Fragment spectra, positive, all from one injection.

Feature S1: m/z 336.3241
major (> 50 %): 336.3255 [precursor]; 319.2980 [C22H39O+ (NH3 lost)]; 109.1006 [C8H13+]; 97.1006 [C7H13+]; 95.0850 [C7H11+]; 83.0850 [C6H11+]; 81.0695 [C6H9+]; 69.0696 [C5H9+]. moderate (10–50 %): 301.2874 [C22H37+ (H2O + NH3 lost)]; 161.1314 [C12H17+]; 151.0956; 149.1315 [C11H17+]; 147.1160 [C11H15+]; 137.1320 [C10H17+]; 135.1162 [C10H15+]; 133.1004 [C10H13+]; 123.1161 [C9H15+]; 121.1004 [C9H13+]; 114.0907 [C6H12NO+]; 111.1163 [C8H15+]; 107.0849 [C8H11+]; 100.0751 [C5H10NO+]; 93.0694 [C7H9+]; 89.0591; 71.0852 [C5H11+]; 67.0540 [C5H7+]; 57.0698 [C4H9+]; 55.0543 [C4H7+].
-> Tentatively the lipid FA 22:2 amide (C22H41NO, [M+H]+). RT = 706 s

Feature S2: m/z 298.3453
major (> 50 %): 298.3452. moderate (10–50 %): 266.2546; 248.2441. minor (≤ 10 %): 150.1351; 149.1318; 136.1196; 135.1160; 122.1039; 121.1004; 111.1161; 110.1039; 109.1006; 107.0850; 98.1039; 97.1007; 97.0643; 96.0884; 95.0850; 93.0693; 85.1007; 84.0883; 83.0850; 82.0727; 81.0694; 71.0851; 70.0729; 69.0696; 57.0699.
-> Small ions: 97.1007 C7H13+, 97.0643 C6H9O+, 95.0850 C7H11+, 93.0693 C7H9+, 85.1007 C6H13+, 83.0850 C6H11+, 81.0694 C6H9+, 71.0851 C5H11+, 69.0696 C5H9+, 57.0699 C4H9+. No formula scored well. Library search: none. RT = 699 s

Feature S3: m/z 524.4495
major (> 50 %): 133.0853; 89.0592. moderate (10–50 %): 507.4230 [C28H59O7+ (NH3 lost)]; 283.1737 [C12H27O7+]; 177.1113; 85.1007 [C6H13+]; 71.0852 [C5H11+]; 57.0699 [C4H9+]. minor (≤ 10 %): 313.3083; 111.1163 [C8H15+]; 97.1006 [C7H13+]; 83.0851 [C6H11+]; 73.0644 [C4H9O+].
-> [M+NH4]+ of C28H58O7; a weak lead is CCCCCCCCCCCCCCCCOCCOCCOCCOCCOCCOCCO or something close to it. Class: Organooxygen compounds. RT = 707 s.
Chance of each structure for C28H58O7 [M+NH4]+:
CCCCCCCCCCCCCCCCOCCOCCOCCOCCOCCOCCO (38%)
not listed (62%)

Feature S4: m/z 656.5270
major (> 50 %): 133.0852; 89.0592. moderate (10–50 %): 177.1112; 85.1006 [C6H13+]; 71.0852 [C5H11+]; 57.0699 [C4H9+]. minor (≤ 10 %): 656.5338 [precursor]; 639.5004 [C34H71O10+ (NH3 lost)]; 313.3077 [C20H41O2+]; 117.0903 [C6H13O2+]; 97.1006 [C7H13+]; 87.0436 [C4H7O2+]; 83.0850 [C6H11+]; 73.0644 [C4H9O+].
-> Likely CCCCCCCCCCCCCCCCOCCOCCOCCOCCOCCOCCOCCOCCOCCO or a close isomer (C34H70O10, [M+NH4]+). Class: Organooxygen compounds. RT = 705 s.
Chance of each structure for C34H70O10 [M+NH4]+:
CCCCCCCCCCCCCCCCOCCOCCOCCOCCOCCOCCOCCOCCOCCO (70%)
not listed (30%)

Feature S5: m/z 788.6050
major (> 50 %): 133.0852 [C6H13O3+]; 89.0592 [C4H9O2+]. moderate (10–50 %): 177.1111 [C8H17O4+]; 87.0436 [C4H7O2+]; 85.1007 [C6H13+]; 71.0852 [C5H11+]; 57.0699 [C4H9+]. minor (≤ 10 %): 788.6025 [precursor]; 313.3076 [C20H41O2+]; 117.0904 [C6H13O2+]; 97.1006 [C7H13+]; 83.0850 [C6H11+]; 73.0645 [C4H9O+].
-> [M+NH4]+ of C40H82O13; a weak lead is CCCCCCCCCCCCCCCCOCCOCCOCCOCCOCCOCCOCCOCCOCCOCCOCCOCCO or something close to it. Class: Organooxygen compounds. RT = 702 s.
Chance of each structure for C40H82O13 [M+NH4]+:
CCCCCCCCCCCCCCCCOCCOCCOCCOCCOCCOCCOCCOCCOCCOCCOCCOCCO (38%)
CCCCCCCCC(CCCCCC)COCCOCCOCCOCCOCCOCCOCCOCCOCCOCCOCCOCCO (5%)
CCCCCCCCCCCCC(CC)COCCOCCOCCOCCOCCOCCOCCOCCOCCOCCOCCOCCO (4%)
not listed (53%)

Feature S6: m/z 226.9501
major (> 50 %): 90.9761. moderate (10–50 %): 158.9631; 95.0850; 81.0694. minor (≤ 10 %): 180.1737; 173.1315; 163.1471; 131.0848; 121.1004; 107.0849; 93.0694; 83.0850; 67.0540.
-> Probably not a sample metabolite as such: salt cluster ion, C3HO4F3Na3+. RT = 704 s

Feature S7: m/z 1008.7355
major (> 50 %): 133.0853 [C6H13O3+]; 89.0592 [C4H9O2+]. moderate (10–50 %): 177.1112 [C8H17O4+]; 117.0903 [C6H13O2+]; 87.0436 [C4H7O2+]; 85.1007 [C6H13+]; 71.0852 [C5H11+]. minor (≤ 10 %): 1008.7462 [precursor]; 313.3081 [C20H41O2+]; 175.0955 [C8H15O4+]; 131.0695 [C6H11O3+]; 97.1006 [C7H13+]; 83.0851 [C6H11+]; 73.0644 [C4H9O+].
-> [M+NH4]+ of C50H102O18; a weak lead is CCCCCCCCCCCCCCCCOCCOCCOCCOCCOCCOCCOCCOCCOCCOCCOCCOCCOCCOCCOCCOCCOCCO or something close to it. RT = 697 s.
Chance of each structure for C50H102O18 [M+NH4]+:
CCCCCCCCCCCCCCCCOCCOCCOCCOCCOCCOCCOCCOCCOCCOCCOCCOCCOCCOCCOCCOCCOCCO (55%)
not listed (45%)

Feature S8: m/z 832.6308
major (> 50 %): 89.0592 [C4H9O2+]. moderate (10–50 %): 177.1112 [C8H17O4+]; 133.0852 [C6H13O3+]; 85.1007 [C6H13+]; 73.0644 [C4H9O+]; 71.0852 [C5H11+]. minor (≤ 10 %): 832.6318 [precursor]; 313.3088 [C20H41O2+]; 117.0903 [C6H13O2+]; 97.1006 [C7H13+]; 87.0435 [C4H7O2+]; 72.0155.
-> [M+NH4]+ of C42H86O14; a weak lead is CCCCCCCCCCCCCCCCOCCOCCOCCOCCOCCOCCOCCOCCOCCOCCOCCOCCOCCO or something close to it. RT = 701 s.
Chance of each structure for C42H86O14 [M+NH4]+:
CCCCCCCCCCCCCCCCOCCOCCOCCOCCOCCOCCOCCOCCOCCOCCOCCOCCOCCO (56%)
not listed (44%)

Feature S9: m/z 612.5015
major (> 50 %): 133.0853; 89.0592. moderate (10–50 %): 177.1113; 85.1007 [C6H13+]; 71.0852 [C5H11+]; 57.0699 [C4H9+]. minor (≤ 10 %): 595.4761 [C32H67O9+ (NH3 lost)]; 371.2265 [C16H35O9+]; 313.3087 [C20H41O2+]; 221.1360; 117.0903 [C6H13O2+]; 97.1007 [C7H13+]; 87.0436 [C4H7O2+]; 83.0850 [C6H11+]; 73.0644 [C4H9O+].
-> [M+NH4]+ of C32H66O9; a weak lead is CCCCCCCCCCCCOCCOCCOCCOCCOCCOCCOCCOCCOCCCC or something close to it. Class: Organooxygen compounds. RT = 706 s.
Chance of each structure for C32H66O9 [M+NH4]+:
CCCCCCCCCCCCOCCOCCOCCOCCOCCOCCOCCOCCOCCCC (37%)
CCCCCCCCCCCCCCCCOCCOCCOCCOCCOCCOCCOCCOCCO (4%)
not listed (59%)

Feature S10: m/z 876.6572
major (> 50 %): 133.0852 [C6H13O3+]; 89.0592 [C4H9O2+]. moderate (10–50 %): 177.1112 [C8H17O4+]; 117.0903 [C6H13O2+]; 87.0435 [C4H7O2+]; 85.1007 [C6H13+]; 73.0644 [C4H9O+]; 71.0851 [C5H11+]. minor (≤ 10 %): 876.6568 [precursor]; 313.3085 [C20H41O2+]; 221.1375 [C10H21O5+]; 97.1006 [C7H13+].
-> [M+NH4]+ of C44H90O15; a weak lead is CCCCCCCCCCCCCCCCOCCOCCOCCOCCOCCOCCOCCOCCOCCOCCOCCOCCOCCOCCO or something close to it. RT = 700 s.
Chance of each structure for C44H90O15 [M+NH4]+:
CCCCCCCCCCCCCCCCOCCOCCOCCOCCOCCOCCOCCOCCOCCOCCOCCOCCOCCOCCO (43%)
not listed (57%)

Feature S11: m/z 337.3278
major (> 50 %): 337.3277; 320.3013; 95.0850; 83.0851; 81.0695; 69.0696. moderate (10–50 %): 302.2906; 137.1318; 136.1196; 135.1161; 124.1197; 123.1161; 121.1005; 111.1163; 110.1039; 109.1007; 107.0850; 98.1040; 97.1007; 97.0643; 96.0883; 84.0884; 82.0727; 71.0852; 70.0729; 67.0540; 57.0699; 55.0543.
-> Tentative composition C22H42NO+. What was isolated is the M+1 isotope of that ion. RT = 707 s

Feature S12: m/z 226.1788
major (> 50 %): 90.9761. moderate (10–50 %): 226.1790 [precursor]; 209.1524 [C13H21O2+ (NH3 lost)]; 180.1737 [C12H22N+ (CH2O2 lost)]; 173.1316 [C13H17+ (2 H2O + NH3 lost)]; 163.1472 [C12H19+ (CH5NO2 lost)]; 131.0849 [C10H11+ (C3H13NO2 lost)]; 121.1005 [C9H13+]; 107.0849 [C8H11+]; 95.0850 [C7H11+]; 93.0694 [C7H9+]; 83.0850 [C6H11+]; 81.0695 [C6H9+]; 67.0540 [C5H7+]. minor (≤ 10 %): 198.1840 [C12H24NO+ (CO lost)]; 191.1421 [C13H19O+ (H2O + NH3 lost)]; 181.1578 [C12H21O+ (CH3NO lost)]; 158.9633; 149.1317 [C11H17+ (C2H7NO2 lost)]; 147.1159 [C11H15+ (C2H9NO2 lost)]; 111.0798 [C7H11O+]; 109.1006 [C8H13+]; 97.1007 [C7H13+]; 97.0643 [C6H9O+]; 91.0537 [C7H7+]; 79.0538 [C6H7+]; 69.0696 [C5H9+]; 55.0543 [C4H7+].
-> Ion formula C13H24NO2+; adduct and structure open. RT = 706 s

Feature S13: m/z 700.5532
major (> 50 %): 89.0592 [C4H9O2+]. moderate (10–50 %): 177.1111 [C8H17O4+]; 133.0852 [C6H13O3+]; 85.1007 [C6H13+]; 71.0851 [C5H11+]; 57.0699 [C4H9+]. minor (≤ 10 %): 683.5270 [C36H75O11+ (NH3 lost)]; 313.3083 [C20H41O2+]; 117.0902 [C6H13O2+]; 111.1163 [C8H15+]; 97.1006 [C7H13+]; 87.0435 [C4H7O2+]; 83.0850 [C6H11+]; 73.0644 [C4H9O+].
-> [M+NH4]+ of C36H74O11; a weak lead is CCCCCCCCCCCCCCCCOCCOCCOCCOCCOCCOCCOCCOCCOCCOCCO or something close to it. Class: Organooxygen compounds. RT = 704 s.
Chance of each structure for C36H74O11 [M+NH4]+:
CCCCCCCCCCCCCCCCOCCOCCOCCOCCOCCOCCOCCOCCOCCOCCO (40%)
not listed (60%)

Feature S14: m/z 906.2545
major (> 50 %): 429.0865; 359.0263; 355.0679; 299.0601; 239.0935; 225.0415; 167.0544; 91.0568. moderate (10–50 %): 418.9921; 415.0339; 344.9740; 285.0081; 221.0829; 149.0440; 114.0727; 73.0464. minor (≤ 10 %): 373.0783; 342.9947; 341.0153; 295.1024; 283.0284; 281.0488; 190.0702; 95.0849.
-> Reads as siloxane background ion. RT = 705 s

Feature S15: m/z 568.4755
major (> 50 %): 133.0853; 89.0592. moderate (10–50 %): 551.4489 [C30H63O8+ (NH3 lost)]; 177.1112; 85.1007 [C6H13+]; 71.0852 [C5H11+]; 57.0699 [C4H9+]. minor (≤ 10 %): 327.1989 [C14H31O8+]; 313.3092; 117.0903 [C6H13O2+]; 111.1166 [C8H15+]; 99.1165 [C7H15+]; 97.1007 [C7H13+]; 87.0436 [C4H7O2+]; 83.0850 [C6H11+]; 73.0644 [C4H9O+]; 72.0088; 69.0696 [C5H9+].
-> [M+NH4]+ of C30H62O8; a weak lead is CCCCCCCCCCCCCCCCOCCOCCOCCOCCOCCOCCOCCO or something close to it. Class: Organooxygen compounds. RT = 708 s.
Chance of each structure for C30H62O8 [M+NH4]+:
CCCCCCCCCCCCCCCCOCCOCCOCCOCCOCCOCCOCCO (68%)
not listed (32%)

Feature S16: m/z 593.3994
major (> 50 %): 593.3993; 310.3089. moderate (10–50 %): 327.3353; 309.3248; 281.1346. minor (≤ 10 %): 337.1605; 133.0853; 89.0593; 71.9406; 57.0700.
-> Tentative composition C32H58NaO8+. Another ion of the same compound would help confirm this. RT = 707 s

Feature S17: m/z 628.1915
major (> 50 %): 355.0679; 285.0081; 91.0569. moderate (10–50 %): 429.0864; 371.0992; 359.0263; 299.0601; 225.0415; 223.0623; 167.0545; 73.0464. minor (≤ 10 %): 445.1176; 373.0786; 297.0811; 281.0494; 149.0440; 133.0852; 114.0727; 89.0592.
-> Reads as siloxane background ion. RT = 703 s

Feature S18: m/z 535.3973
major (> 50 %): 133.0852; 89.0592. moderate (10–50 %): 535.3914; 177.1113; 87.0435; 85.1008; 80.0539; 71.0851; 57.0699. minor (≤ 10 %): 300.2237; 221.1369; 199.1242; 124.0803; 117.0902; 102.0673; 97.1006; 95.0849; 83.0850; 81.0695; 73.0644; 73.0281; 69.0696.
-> Small ions: 133.0852 C6H13O3+, 117.0902 C6H13O2+, 95.0849 C7H11+, 89.0592 C4H9O2+, 87.0435 C4H7O2+, 85.1008 C6H13+, 83.0850 C6H11+, 73.0644 C4H9O+, 73.0281 C3H5O2+, 71.0851 C5H11+, 69.0696 C5H9+, 57.0699 C4H9+. No formula scored well. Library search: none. RT = 706 s

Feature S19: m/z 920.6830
major (> 50 %): 133.0852 [C6H13O3+]; 89.0592 [C4H9O2+]. moderate (10–50 %): 177.1112 [C8H17O4+]; 117.0903 [C6H13O2+]; 87.0436 [C4H7O2+]; 85.1007 [C6H13+]; 73.0644 [C4H9O+]; 71.0852 [C5H11+]. minor (≤ 10 %): 920.6886 [precursor]; 313.3082 [C20H41O2+]; 97.1006 [C7H13+]; 83.0850 [C6H11+].
-> [M+NH4]+ of C46H94O16; a weak lead is CCCCCCCCCCCCCCCCOCCOCCOCCOCCOCCOCCOCCOCCOCCOCCOCCOCCOCCOCCOCCO or something close to it. RT = 699 s.
Chance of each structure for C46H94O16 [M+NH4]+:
CCCCCCCCCCCCCCCCOCCOCCOCCOCCOCCOCCOCCOCCOCCOCCOCCOCCOCCOCCOCCO (37%)
not listed (63%)

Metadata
Source given for the study: environmental samples
This injection: material: algae extract 5% in marine DOM; method: laboratory 30; extract: PPL solid-phase extraction
Dataset: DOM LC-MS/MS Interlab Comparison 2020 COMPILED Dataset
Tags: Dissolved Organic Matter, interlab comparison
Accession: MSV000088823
